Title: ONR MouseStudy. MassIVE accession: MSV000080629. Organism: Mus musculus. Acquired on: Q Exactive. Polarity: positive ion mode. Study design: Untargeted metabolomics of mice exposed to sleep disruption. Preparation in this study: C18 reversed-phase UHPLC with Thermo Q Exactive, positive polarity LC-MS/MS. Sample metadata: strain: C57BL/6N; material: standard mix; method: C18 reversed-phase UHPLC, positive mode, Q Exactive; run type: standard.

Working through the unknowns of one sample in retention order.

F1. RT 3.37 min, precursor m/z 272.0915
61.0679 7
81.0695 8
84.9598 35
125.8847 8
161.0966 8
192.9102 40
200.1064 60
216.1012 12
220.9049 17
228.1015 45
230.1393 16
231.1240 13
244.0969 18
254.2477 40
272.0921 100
Best ion formula, uncertain: C15H14NO4+. A better scan would help confirm this.

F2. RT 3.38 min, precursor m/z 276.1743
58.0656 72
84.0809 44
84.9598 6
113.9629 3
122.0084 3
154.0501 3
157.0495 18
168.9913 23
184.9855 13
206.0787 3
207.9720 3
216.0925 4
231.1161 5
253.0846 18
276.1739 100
Likely formula C20H21N ([M+H]+, ion C20H22N+). Likely class: Dibenzocycloheptenes.
Possible structures (probability): cyclobenzaprine, CN(C)CCC=C1c2ccccc2C=Cc2ccccc21 as [M+H]+ (17%); E-10-Hydroxyamitriptyline, CN(C)CCC=C1c2ccccc2CC(O)c2ccccc21 as [M+H-H2O]+ (15%); CN(C)CCCC1(O)C=c2ccccc2=Cc2ccccc21 as [M+H-H2O]+ (7%); other (61%)
Assigned peaks: m/z 58.0656 C3H8N+; m/z 84.0809 C5H10N+ (loss of C15H12); m/z 231.1161 C18H15+ (loss of C2H7N); m/z 276.1739 C20H22N+ (precursor)

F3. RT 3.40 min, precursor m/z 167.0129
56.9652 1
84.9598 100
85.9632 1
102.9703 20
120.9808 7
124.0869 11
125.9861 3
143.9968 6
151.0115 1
Likely calcium adduct ion: CaC5H7N2O2+.

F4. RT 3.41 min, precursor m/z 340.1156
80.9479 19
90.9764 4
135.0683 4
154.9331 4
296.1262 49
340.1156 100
Likely formula C17H19NO5 ([M+Na]+, ion C17H19NNaO5+). Another ion of the same compound would help confirm this.
Assigned peaks: m/z 296.1262 C16H19NNaO3+ (loss of CO2); m/z 340.1156 C17H19NNaO5+ (precursor)

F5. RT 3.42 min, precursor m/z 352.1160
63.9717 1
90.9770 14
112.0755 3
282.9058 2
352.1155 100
Best ion formula, uncertain: C18H19NNaO5+. A better scan would help confirm this.

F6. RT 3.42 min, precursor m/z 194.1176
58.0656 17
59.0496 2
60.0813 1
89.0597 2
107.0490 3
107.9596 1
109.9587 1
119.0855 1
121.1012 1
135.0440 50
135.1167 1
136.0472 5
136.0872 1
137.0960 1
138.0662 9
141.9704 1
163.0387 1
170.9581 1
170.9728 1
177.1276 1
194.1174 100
Tentatively (4-carboxyphenyl)methyl-trimethylazanium, C[N+](C)(C)Cc1ccc(C(=O)O)cc1 (C11H16NO2, [M]+).
Possible structures for C11H16NO2 [M]+ (probability): (4-carboxyphenyl)methyl-trimethylazanium, C[N+](C)(C)Cc1ccc(C(=O)O)cc1 (55%); (3-carboxyphenyl)methyl-trimethylazanium, C[N+](C)(C)Cc1cccc(C(=O)O)c1 (6%); other (39%)
Assigned peaks: m/z 58.0656 C3H8N+ (loss of C8H8O2); m/z 107.0490 C7H7O+ (loss of C4H9NO); m/z 135.0440 C8H7O2+ (loss of C3H9N); m/z 194.1174 C11H16NO2+ (precursor)

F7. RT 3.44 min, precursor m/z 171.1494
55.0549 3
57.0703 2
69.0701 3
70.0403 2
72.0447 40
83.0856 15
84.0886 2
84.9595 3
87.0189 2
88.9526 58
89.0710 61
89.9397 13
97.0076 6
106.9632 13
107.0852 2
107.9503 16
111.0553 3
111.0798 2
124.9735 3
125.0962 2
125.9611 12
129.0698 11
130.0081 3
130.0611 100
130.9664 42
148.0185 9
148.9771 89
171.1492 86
Likely formula C9H18N2O ([M+H]+, ion C9H19N2O+). Some main peaks are unassigned, so the spectrum may be mixed.

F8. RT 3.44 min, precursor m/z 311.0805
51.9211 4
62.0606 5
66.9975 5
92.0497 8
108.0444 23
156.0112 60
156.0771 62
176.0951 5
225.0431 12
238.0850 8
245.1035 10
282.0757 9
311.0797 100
Likely Sulfadimethoxine, COc1cc(NS(=O)(=O)c2ccc(N)cc2)nc(OC)n1 (C12H14N4O4S, [M+H]+). Likely class: Benzene and substituted derivatives.
Possible structures for C12H14N4O4S [M+H]+ (probability): Sulfadimethoxine, COc1cc(NS(=O)(=O)c2ccc(N)cc2)nc(OC)n1 (75%); sulphamoprine, COc1cc(OC)nc(NS(=O)(=O)c2ccc(N)cc2)n1 (9%); Sulfadoxine, COc1ncnc(NS(=O)(=O)c2ccc(N)cc2)c1OC (5%); other (11%)
Assigned peaks: m/z 62.0606 C2H8NO+; m/z 92.0497 C6H6N+ (piece *c1ccc(N)cc1); m/z 108.0444 C6H6NO+; m/z 156.0112 C6H6NO2S+ (piece *S(=O)(=O)c1ccc(N)cc1); m/z 156.0771 C6H10N3O2+ (piece *Nc1cc(OC)nc(OC)n1); m/z 245.1035 C12H13N4O2+ (loss of H2O2S); m/z 311.0797 C12H15N4O4S+ (precursor)

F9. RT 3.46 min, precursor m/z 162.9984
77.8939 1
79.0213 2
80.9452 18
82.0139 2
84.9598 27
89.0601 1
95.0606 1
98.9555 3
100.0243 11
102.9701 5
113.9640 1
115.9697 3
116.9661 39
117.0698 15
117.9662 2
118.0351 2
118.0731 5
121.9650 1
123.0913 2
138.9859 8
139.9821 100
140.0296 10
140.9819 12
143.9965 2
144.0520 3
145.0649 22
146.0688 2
Likely inorganic or metal-containing ion.

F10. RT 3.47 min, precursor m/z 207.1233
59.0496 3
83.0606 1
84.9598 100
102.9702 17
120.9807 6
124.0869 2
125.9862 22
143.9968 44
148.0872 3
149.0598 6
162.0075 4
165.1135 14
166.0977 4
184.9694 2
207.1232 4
Best ion formula, uncertain: C10H15N4O+. The call may need more than this one scan. Some main peaks are unassigned, so the spectrum may be mixed.

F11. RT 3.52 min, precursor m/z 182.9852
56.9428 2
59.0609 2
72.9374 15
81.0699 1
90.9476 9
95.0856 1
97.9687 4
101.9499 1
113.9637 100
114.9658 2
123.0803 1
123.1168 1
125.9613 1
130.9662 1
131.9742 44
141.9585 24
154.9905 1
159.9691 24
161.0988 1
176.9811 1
Likely inorganic or metal-containing ion.

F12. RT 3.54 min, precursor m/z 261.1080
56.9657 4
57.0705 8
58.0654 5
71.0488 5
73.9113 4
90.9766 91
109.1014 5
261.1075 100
Likely inorganic or metal-containing ion.

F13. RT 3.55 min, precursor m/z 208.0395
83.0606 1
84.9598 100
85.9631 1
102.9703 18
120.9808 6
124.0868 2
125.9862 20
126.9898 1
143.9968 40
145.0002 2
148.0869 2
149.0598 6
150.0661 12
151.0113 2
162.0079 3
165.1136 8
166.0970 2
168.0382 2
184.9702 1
Likely calcium adduct ion: CaC7H10N3O2+.

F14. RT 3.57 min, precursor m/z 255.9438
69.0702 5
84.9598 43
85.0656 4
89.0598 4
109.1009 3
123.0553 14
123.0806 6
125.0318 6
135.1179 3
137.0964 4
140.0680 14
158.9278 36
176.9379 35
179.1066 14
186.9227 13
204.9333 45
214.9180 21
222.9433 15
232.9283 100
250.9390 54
Likely inorganic or metal-containing ion.

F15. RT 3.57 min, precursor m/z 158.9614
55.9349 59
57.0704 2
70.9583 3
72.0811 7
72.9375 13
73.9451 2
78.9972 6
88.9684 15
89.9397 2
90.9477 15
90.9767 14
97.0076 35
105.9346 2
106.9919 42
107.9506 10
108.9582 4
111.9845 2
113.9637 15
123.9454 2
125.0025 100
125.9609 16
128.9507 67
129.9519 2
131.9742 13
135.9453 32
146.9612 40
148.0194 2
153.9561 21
Likely inorganic or metal-containing ion.
